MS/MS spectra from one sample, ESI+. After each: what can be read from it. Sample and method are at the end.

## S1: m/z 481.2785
very strong: 463.2685 [C26H39O7+ (H2O lost)],481.2800 [C26H41O8+ (precursor)]
strong: 464.2735
medium: 139.0753 [C8H11O2+],173.1301,199.1467 [C15H19+],201.1451,225.1284,313.1990 [C17H29O5+],391.2323 [C19H35O8+ (C7H6 lost)],409.2367 [C26H33O4+ (H8O4 lost)],427.2454 [C26H35O5+ (3 H2O lost)],428.2478,445.2553 [C26H37O6+ (2 H2O lost)]
Assignment: Ion C26H41O8+, likely [M+H]+ of C26H40O8; structure open. This scan alone may not settle the call. Confidence 0.73. tR 3.8 min.

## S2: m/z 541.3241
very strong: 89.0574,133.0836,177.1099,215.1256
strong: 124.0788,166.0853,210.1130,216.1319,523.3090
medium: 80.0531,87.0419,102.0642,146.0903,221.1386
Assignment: Ion formula probably C25H49O12+. This scan alone may not settle the call. Much of the strong signal is not assigned to this ion. tR 3.8 min.

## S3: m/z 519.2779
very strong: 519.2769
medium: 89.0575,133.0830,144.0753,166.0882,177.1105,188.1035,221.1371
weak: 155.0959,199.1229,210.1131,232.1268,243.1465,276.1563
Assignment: Ion formula probably C25H43O11+. This scan alone may not settle the call. tR 3.8 min.

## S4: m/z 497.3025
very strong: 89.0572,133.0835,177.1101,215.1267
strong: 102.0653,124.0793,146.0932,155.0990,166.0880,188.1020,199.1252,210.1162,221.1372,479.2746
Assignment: By mass alone: 102.0653 C3H8N3O+. tR 3.8 min.

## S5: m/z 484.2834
very strong: 89.0575,133.0835,177.1098
strong: 80.0525,87.0407,102.0644,124.0804,155.0961,199.1255,215.1274 [C11H19O4+],221.1358
medium: 134.0863,146.0934,481.9273
Assignment: Ion formula probably C20H42N3O10+. This scan alone may not settle the call. Confidence 0.57. tR 3.7 min.
Chance of each structure for C20H41N3O10 [M+H]+: [N-]=[N+]=NCCOCCOCCOCCOCCOCCOCCOCCOCCOCCO 40%; none of these 60%

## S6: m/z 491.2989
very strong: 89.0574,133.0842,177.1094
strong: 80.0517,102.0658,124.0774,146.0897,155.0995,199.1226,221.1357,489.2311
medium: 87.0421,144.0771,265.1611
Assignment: Ion formula probably C28H43O7+. This scan alone may not settle the call. Much of the strong signal is not assigned to this ion. tR 3.8 min.

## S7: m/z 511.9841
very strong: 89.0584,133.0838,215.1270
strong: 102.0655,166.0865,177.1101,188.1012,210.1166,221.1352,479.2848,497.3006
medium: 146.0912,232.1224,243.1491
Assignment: By mass alone: 146.0912 C5H12N3O2+, 102.0655 C3H8N3O+. tR 3.8 min.

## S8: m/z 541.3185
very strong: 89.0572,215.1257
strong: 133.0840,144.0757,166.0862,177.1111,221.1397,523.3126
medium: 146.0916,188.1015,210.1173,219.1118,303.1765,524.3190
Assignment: Ion formula probably C25H49O12+. This scan alone may not settle the call. tR 3.8 min.

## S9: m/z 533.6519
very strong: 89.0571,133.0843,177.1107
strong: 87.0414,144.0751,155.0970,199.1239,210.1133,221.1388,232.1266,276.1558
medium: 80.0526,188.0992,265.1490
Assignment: Not annotated. tR 3.8 min.

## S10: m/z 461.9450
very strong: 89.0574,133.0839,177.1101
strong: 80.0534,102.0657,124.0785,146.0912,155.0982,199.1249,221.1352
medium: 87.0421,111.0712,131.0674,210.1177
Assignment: By mass alone: 146.0912 C5H12N3O2+, 102.0657 C3H8N3O+. tR 3.7 min.

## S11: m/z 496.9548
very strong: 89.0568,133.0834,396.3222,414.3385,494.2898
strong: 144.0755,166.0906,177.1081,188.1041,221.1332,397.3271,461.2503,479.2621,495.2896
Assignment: By mass alone: 144.0755 C5H10N3O2+. tR 3.7 min.

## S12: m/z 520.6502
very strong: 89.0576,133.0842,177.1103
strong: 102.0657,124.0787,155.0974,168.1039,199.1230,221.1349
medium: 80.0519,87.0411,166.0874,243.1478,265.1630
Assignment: By mass alone: 102.0657 C3H8N3O+. tR 3.8 min.

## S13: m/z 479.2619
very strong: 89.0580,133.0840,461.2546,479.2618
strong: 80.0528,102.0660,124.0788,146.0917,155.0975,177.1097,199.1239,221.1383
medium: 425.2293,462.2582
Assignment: The ion is C26H39O8+. This scan alone may not settle the call. Much of the strong signal is not assigned to this ion. tR 3.7 min.

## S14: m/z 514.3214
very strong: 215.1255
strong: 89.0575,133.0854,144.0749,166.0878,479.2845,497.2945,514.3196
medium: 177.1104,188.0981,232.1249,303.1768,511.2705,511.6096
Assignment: The ion is C23H48NO11+. This scan alone may not settle the call. tR 3.8 min.

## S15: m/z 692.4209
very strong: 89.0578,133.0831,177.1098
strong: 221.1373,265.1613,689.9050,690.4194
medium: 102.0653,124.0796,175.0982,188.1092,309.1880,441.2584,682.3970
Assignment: Ion formula probably C34H62NO13+. This scan alone may not settle the call. Much of the strong signal is not assigned to this ion. tR 3.7 min.

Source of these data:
Sample origin: Homo sapiens
Acquired on: maXis
Study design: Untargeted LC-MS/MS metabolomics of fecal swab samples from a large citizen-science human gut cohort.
Clinical group: unhealthy (not otherwise specified)
Extract: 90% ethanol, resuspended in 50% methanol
Material: feces
Study: AmericanGut3K dataset
